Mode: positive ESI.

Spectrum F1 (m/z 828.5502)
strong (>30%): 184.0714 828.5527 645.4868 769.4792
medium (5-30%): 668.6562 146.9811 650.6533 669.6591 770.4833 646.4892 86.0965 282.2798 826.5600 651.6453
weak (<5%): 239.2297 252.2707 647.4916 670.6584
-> Best ion formula, uncertain: C46H80NNaO8P+. Class: Glycerophospholipids. Elutes at 670 s.
Peak assignments: 86.0965 = C5H12N+; 146.9811 = C2H5NaO4P+; 282.2798 = C18H36NO+; 769.4792 = C43H71NaO8P+ (C3H9N lost); 828.5527 = C46H80NNaO8P+ (precursor)

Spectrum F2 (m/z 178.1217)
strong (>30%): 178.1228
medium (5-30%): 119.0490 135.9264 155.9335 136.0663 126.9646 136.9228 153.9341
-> Best ion formula, uncertain: C11H16NO+. A better scan would help confirm this. Elutes at 675 s.

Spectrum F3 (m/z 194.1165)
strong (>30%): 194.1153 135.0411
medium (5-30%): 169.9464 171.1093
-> Best ion formula, uncertain: C11H16NO2+. Elutes at 677 s.

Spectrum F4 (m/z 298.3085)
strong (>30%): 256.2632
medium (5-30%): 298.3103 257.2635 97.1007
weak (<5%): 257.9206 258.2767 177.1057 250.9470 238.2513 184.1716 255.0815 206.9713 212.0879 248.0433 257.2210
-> Fragments with one fitting formula: 97.1007 C7H13+. Formula candidates: C19H40NO+ (score 0.34, explains 39%). Elutes at 679 s.

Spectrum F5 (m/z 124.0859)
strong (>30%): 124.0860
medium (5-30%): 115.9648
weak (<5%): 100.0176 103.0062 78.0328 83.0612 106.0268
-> Ion formula C6H10N3+; adduct and structure open. A better scan would help confirm this. Elutes at 679 s.

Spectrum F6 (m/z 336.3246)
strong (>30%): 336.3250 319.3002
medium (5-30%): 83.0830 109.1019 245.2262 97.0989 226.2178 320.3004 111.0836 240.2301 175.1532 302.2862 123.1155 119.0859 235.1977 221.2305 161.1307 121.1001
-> Best ion formula, uncertain: C22H42NO+. Elutes at 679 s.

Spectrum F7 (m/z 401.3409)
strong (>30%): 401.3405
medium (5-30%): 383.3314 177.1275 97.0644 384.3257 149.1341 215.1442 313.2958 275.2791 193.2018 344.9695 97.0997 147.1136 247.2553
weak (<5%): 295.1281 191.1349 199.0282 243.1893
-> Ion formula C27H45O2+; adduct and structure open. Elutes at 682 s.

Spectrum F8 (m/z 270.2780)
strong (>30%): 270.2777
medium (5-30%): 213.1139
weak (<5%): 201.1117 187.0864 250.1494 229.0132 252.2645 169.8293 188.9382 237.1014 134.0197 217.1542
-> Best ion formula, uncertain: C17H36NO+. A better scan would help confirm this. Elutes at 686 s.

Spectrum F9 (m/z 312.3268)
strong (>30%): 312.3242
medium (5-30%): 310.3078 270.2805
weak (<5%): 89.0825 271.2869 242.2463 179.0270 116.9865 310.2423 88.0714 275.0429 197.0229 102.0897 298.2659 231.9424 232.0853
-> Best ion formula, uncertain: C20H42NO+. The call may need more than this one scan. Elutes at 688 s.

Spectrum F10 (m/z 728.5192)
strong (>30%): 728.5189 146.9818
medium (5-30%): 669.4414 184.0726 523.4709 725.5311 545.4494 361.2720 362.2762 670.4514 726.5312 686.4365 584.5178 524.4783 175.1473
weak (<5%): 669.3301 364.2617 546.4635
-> Likely formula C38H76NO8P ([M+Na]+, ion C38H76NNaO8P+). A better scan would help confirm this. Elutes at 700 s.
Peak assignments: 175.1473 = C13H19+; 669.4414 = C35H67NaO8P+ (C3H9N lost); 728.5189 = C38H76NNaO8P+ (precursor)

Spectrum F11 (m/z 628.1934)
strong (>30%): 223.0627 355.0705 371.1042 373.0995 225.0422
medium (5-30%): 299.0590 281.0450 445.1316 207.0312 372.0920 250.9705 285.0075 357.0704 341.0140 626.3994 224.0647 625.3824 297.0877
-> Likely siloxane background ion. A better scan would help confirm this. Elutes at 707 s.

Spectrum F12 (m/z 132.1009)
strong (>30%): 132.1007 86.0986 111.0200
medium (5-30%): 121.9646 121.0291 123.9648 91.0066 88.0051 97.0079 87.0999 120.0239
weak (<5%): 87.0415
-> Ion formula C6H14NO2+; adduct and structure open. A better scan would help confirm this. Elutes at 708 s.

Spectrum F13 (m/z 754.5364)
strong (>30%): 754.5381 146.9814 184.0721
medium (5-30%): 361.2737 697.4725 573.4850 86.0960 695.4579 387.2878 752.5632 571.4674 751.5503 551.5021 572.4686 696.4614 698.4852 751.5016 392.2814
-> Best ion formula, uncertain: C42H77NO8P+. Elutes at 713 s.
Peak assignments: 86.0960 = C5H12N+; 184.0721 = C5H15NO4P+; 387.2878 = C25H39O3+; 551.5021 = C35H67O4+; 571.4674 = C37H63O4+; 573.4850 = C37H65O4+; 695.4579 = C39H68O8P+ (C3H9N lost); 697.4725 = C39H70O8P+ (C3H7N lost); 754.5381 = C42H77NO8P+ (precursor)

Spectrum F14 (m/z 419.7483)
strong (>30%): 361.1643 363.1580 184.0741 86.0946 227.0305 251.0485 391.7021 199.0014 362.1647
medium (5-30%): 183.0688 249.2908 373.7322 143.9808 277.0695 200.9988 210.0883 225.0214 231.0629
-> Fragments with one fitting formula: 86.0946 C5H12N+. Elutes at 714 s.

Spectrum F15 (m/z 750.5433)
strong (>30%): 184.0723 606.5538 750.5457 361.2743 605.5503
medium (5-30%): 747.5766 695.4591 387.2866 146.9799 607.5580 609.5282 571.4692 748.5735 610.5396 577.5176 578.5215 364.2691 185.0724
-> Best ion formula, uncertain: C43H77NO7P+. Elutes at 719 s.
Peak assignments: 184.0723 = C5H15NO4P+; 387.2866 = C25H39O3+; 571.4692 = C37H63O4+; 577.5176 = C37H69O4+; 605.5503 = C39H73O4+; 606.5538 = C42H72NO+; 750.5457 = C43H77NO7P+ (precursor)

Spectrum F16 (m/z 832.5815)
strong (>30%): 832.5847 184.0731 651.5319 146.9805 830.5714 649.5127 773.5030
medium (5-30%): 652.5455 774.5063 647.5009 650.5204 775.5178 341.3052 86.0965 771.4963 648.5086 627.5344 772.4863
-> Mass differences fit C3H9N to 773.5030. Fragments with one fitting formula: 86.0965 C5H12N+. Elutes at 720 s.

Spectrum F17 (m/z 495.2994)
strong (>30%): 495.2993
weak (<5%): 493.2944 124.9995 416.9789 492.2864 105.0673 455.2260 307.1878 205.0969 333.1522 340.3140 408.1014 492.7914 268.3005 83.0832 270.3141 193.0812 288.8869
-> Ion formula C29H45NaO3P+; adduct and structure open. Another ion of the same compound would help confirm this. Elutes at 723 s.

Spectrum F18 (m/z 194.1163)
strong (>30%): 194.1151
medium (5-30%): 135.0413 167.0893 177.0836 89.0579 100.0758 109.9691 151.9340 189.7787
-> Ion formula C11H16NO2+; adduct and structure open. A better scan would help confirm this. Elutes at 728 s.

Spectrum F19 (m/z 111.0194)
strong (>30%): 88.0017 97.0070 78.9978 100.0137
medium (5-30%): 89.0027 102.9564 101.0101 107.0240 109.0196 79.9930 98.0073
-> Best ion formula, uncertain: C2H8O3P+. A better scan would help confirm this. Some main peaks are unassigned, so the spectrum may be mixed. Elutes at 733 s.

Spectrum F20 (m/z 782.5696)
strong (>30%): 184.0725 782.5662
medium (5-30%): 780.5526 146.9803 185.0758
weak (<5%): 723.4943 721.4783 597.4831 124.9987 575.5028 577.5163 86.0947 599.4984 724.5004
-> Best ion formula, uncertain: C44H81NO8P+. Class: Glycerophospholipids. Elutes at 734 s.
Peak assignments: 184.0725 = C5H15NO4P+; 723.4943 = C41H72O8P+ (C3H9N lost); 782.5662 = C44H81NO8P+ (precursor)

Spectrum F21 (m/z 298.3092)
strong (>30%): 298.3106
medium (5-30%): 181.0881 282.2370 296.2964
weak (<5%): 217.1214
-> Ion formula C19H40NO+; adduct and structure open. Elutes at 734 s.

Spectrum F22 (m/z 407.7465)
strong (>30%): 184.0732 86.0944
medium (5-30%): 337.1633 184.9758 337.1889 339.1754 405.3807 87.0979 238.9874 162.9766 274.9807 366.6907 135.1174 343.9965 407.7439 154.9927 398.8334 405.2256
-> Fragments with one fitting formula: 135.1174 C10H15+, 86.0944 C5H12N+. Elutes at 739 s.

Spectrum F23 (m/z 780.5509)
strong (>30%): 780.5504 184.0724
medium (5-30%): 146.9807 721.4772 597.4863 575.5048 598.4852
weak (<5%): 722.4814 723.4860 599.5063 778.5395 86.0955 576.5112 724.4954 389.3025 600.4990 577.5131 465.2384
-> Best ion formula, uncertain: C42H80NNaO8P+. Class: Glycerophospholipids. Elutes at 740 s.
Peak assignments: 86.0955 = C5H12N+; 146.9807 = C2H5NaO4P+; 465.2384 = C23H39NaO6P+; 575.5048 = C37H67O4+; 598.4852 = C33H70NNaO4P+; 599.5063 = C34H73NaO4P+; 721.4772 = C39H71NaO8P+ (C3H9N lost); 723.4860 = C39H73NaO8P+ (C3H7N lost); 780.5504 = C42H80NNaO8P+ (precursor)

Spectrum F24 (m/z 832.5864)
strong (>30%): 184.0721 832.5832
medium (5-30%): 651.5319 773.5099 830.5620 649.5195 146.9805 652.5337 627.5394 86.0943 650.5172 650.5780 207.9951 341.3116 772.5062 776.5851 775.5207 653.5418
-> Likely formula C48H82NO8P ([M+H]+, ion C48H83NO8P+). Elutes at 742 s.
Peak assignments: 184.0721 = C5H15NO4P+; 649.5195 = C43H69O4+; 650.5172 = C39H73NO4P+; 773.5099 = C45H74O8P+ (C3H9N lost); 775.5207 = C45H76O8P+ (C3H7N lost); 776.5851 = C46H83NO6P+ (C2O2 lost); 832.5832 = C48H83NO8P+ (precursor)

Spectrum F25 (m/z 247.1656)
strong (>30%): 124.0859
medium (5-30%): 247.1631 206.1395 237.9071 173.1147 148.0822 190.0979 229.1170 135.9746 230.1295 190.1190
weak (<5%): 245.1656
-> Best ion formula, uncertain: C12H19N6+. A better scan would help confirm this. Elutes at 743 s.
Peak assignments: 124.0859 = C6H10N3+; 206.1395 = C10H16N5+ (C2H3N lost); 247.1631 = C12H19N6+ (precursor)

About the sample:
Organism or sample type: Mus musculus
Mass spectrometer: Bruker impact HD (Q-TOF)
Study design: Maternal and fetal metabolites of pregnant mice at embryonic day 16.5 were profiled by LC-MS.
Time: embryonic day 16.5
Data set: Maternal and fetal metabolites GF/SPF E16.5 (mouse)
